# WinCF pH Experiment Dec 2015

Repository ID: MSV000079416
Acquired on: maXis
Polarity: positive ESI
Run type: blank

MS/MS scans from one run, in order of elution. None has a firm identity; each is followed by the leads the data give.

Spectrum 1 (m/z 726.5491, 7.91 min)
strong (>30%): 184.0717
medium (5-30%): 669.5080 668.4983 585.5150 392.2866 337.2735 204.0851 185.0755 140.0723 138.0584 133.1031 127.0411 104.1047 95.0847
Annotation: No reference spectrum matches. Formula: undetermined. By mass alone: 95.0847 C7H11+.

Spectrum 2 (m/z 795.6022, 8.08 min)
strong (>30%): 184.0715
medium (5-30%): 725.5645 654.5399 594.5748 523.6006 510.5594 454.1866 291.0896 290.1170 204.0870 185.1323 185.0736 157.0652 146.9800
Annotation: Best ion formula, uncertain: C46H85NO7P+. The selected precursor is its M+1 isotope peak. (p = 0.52)

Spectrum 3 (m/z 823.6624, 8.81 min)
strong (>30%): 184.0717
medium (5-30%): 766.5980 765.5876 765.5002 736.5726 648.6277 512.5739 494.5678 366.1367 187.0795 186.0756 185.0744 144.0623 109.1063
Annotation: A weak lead: SM 43:4;O2, C48H91N2O6P, [M+H]+. (p = 0.57).
Fragment ions: m/z 765.5876 C44H82N2O6P+ (C4H10 lost); m/z 648.6277 C42H82NO3+

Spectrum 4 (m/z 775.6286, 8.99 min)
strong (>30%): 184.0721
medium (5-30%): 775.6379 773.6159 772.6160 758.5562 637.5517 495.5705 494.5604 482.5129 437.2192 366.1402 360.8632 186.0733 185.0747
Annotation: Best ion formula, uncertain: C43H88N2O7P+. (p = 0.74)

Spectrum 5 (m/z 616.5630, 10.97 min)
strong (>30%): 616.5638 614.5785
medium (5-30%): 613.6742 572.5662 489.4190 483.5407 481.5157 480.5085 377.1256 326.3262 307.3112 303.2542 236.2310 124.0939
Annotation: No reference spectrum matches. Formula: undetermined.

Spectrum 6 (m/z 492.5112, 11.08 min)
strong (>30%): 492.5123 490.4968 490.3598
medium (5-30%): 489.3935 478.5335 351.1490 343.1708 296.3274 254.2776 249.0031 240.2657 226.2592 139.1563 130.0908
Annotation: Best ion formula, uncertain: C33H66NO+. Much of the strong signal is not assigned to this ion.

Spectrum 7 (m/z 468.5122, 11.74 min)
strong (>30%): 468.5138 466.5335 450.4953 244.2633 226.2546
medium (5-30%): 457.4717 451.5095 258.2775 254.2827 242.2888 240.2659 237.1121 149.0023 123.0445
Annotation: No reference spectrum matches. Formula: undetermined. By mass alone: 123.0445 C7H7O2+.

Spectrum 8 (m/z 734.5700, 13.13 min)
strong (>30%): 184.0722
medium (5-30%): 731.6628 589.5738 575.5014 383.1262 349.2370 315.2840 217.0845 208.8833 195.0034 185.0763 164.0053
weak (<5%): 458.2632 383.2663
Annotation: Best ion formula, uncertain: C40H81NO8P+. (p = 0.72).
Fragment ions: m/z 575.5014 C37H67O4+; m/z 349.2370 C21H33O4+; m/z 217.0845 C13H13O3+; m/z 195.0034 C5H8O6P+
